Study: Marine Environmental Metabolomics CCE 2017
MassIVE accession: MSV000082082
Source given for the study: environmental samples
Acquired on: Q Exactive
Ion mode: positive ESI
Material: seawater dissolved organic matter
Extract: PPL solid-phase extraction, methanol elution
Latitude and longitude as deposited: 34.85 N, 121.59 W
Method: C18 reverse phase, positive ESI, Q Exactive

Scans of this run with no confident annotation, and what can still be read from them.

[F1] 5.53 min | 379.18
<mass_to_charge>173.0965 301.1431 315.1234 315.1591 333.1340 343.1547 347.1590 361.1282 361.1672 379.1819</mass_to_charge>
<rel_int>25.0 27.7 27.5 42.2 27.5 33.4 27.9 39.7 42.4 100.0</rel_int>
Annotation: Likely calcium adduct ion: CaC16H34NO4Cl+. Estimated probability 0.53.

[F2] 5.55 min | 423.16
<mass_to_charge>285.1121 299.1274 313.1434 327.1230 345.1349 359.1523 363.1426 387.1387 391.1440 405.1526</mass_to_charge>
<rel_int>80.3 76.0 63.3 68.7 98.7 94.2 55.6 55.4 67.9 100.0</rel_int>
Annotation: Likely calcium adduct ion: CaC16H33NO7S+. Estimated probability 0.82.

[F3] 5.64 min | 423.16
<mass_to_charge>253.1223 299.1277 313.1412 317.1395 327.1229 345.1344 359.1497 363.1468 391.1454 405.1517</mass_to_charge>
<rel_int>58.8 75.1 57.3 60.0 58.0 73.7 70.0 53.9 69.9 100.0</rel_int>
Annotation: Likely calcium adduct ion: CaC16H33NO7S+. Estimated probability 0.82.

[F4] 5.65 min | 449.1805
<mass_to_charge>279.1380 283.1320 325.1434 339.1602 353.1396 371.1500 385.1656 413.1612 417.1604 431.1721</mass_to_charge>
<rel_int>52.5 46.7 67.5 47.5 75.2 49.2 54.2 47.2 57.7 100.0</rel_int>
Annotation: No annotation.

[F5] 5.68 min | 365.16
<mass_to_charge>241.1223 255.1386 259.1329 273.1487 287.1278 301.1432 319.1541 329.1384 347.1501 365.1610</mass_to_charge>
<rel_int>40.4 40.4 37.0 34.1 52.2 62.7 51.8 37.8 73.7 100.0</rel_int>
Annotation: Unknown.

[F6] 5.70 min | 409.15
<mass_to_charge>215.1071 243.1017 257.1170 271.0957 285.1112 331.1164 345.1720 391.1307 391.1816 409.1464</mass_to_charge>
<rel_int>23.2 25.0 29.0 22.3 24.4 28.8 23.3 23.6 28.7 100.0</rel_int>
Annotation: Likely calcium adduct ion: CaC17H30O7Na+. Estimated probability 0.69.

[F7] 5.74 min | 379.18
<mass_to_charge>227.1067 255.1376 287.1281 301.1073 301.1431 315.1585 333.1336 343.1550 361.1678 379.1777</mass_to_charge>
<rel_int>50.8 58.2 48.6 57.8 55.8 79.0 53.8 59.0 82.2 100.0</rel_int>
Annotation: Likely calcium adduct ion: CaC16H34NO4Cl+. Estimated probability 0.53.

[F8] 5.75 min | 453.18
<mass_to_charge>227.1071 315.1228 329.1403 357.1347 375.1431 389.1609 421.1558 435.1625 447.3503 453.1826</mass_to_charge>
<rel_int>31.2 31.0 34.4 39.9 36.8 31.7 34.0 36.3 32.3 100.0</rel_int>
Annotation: Likely metal adduct ion. Estimated probability 0.58.

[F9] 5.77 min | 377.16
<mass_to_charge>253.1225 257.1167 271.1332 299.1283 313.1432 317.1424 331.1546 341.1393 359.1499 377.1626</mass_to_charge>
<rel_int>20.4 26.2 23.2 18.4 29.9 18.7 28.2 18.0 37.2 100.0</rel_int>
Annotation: No confident match or formula.

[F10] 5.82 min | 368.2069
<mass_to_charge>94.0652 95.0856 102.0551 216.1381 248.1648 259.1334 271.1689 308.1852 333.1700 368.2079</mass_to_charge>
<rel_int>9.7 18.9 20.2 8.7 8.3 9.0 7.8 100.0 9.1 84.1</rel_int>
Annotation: By mass alone: 102.0551 C4H8NO2+, 95.0856 C7H11+, 94.0652 C6H8N+.

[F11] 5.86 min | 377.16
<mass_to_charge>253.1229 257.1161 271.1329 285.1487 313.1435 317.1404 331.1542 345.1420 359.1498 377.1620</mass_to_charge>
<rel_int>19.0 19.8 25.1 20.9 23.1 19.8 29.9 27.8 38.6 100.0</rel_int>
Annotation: Unassigned.

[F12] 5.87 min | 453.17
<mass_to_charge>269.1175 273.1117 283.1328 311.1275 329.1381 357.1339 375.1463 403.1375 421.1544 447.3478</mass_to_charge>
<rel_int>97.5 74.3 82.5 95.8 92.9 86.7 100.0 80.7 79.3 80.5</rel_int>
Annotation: Likely metal adduct ion. Estimated probability 0.63.

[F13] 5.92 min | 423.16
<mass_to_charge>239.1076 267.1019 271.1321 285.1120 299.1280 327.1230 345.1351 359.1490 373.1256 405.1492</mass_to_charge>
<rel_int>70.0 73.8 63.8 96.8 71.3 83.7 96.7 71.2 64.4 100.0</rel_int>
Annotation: Likely calcium adduct ion: CaC16H33NO7S+. Estimated probability 0.66.

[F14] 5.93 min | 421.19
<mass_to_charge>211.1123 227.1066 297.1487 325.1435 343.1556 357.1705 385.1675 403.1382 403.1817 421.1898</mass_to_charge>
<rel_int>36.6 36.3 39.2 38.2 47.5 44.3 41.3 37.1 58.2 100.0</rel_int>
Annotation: Likely metal adduct ion. Estimated probability 0.62.

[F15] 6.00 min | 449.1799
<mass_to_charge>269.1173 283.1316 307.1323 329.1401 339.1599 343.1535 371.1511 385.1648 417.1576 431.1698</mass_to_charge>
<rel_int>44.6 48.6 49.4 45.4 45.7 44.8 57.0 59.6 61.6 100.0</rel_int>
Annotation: No confident match or formula.

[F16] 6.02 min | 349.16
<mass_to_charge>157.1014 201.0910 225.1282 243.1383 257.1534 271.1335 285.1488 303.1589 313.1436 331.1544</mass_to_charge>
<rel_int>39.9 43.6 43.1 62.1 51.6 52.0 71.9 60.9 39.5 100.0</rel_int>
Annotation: No confident match or formula.

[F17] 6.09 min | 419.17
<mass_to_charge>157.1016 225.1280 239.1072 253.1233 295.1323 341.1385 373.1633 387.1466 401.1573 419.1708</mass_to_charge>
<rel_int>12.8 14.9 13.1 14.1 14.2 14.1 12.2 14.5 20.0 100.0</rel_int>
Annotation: Unknown.

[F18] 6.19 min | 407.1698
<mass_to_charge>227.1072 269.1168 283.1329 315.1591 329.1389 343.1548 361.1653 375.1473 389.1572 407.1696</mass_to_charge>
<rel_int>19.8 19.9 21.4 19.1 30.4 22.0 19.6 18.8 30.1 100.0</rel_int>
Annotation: Likely calcium adduct ion: CaC17H34NO5Cl+. Estimated probability 0.67.

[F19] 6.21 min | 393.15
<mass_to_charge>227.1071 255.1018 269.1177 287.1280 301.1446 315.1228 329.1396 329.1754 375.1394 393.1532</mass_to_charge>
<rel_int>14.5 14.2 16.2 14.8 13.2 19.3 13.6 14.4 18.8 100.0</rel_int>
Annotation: Likely calcium adduct ion: CaC15H31NO6S+. This scan alone may not settle the call. Estimated probability 0.72.

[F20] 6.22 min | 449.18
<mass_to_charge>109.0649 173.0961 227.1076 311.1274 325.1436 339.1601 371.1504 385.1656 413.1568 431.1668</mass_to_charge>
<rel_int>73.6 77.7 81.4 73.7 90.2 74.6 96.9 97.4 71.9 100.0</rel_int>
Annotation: Likely metal adduct ion. Estimated probability 0.62.

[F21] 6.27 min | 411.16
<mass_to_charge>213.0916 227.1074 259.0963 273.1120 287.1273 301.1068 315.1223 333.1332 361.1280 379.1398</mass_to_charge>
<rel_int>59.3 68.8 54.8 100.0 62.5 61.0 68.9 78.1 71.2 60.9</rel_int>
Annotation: Likely calcium adduct ion: CaC15H33NO7S+. Estimated probability 0.72.

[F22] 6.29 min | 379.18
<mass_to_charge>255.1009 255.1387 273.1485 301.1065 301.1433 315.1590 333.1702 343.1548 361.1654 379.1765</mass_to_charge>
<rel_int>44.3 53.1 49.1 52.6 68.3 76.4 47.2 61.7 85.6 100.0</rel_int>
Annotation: Likely calcium adduct ion: CaC16H34NO4Cl+. Estimated probability 0.53.

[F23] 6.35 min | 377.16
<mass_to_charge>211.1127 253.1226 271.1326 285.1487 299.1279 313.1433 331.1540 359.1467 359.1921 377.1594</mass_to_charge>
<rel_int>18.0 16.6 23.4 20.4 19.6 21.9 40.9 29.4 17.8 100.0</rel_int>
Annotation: Unknown.

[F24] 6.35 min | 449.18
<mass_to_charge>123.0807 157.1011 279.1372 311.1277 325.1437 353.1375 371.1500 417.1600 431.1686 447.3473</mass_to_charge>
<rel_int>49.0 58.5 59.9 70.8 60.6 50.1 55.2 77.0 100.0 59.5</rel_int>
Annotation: By mass alone: 123.0807 C8H11O+.

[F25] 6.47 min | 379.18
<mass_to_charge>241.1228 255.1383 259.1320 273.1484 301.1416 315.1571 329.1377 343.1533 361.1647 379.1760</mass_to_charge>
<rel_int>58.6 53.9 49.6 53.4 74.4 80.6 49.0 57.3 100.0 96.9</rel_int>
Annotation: Likely calcium adduct ion: CaC16H34NO4Cl+. Estimated probability 0.53.

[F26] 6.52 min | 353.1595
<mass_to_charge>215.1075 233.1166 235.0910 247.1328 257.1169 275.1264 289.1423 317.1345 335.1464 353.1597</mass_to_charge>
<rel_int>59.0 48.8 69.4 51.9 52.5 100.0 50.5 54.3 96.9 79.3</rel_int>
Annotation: Not annotated.

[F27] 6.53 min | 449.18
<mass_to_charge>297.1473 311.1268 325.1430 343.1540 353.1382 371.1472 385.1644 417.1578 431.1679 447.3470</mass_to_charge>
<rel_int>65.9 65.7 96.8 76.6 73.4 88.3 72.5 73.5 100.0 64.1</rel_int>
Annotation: Likely metal adduct ion. Estimated probability 0.62.

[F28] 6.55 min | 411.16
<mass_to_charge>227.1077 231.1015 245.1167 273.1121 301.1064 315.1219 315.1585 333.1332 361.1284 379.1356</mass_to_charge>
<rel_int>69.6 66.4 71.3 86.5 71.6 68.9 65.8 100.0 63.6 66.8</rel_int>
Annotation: Likely calcium adduct ion: CaC15H33NO7S+. Estimated probability 0.64.

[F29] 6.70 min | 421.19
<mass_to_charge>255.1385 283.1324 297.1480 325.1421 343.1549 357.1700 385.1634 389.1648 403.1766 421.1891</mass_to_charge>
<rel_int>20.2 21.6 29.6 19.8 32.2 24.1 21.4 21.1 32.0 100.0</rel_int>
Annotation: Likely metal adduct ion. Estimated probability 0.62.

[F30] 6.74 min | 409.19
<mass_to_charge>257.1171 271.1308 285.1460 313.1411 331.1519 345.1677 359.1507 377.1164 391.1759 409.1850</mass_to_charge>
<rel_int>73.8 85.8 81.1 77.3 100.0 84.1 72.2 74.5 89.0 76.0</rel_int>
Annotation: Likely calcium adduct ion: CaC17H36NO5Cl+. This scan alone may not settle the call. Estimated probability 0.78.
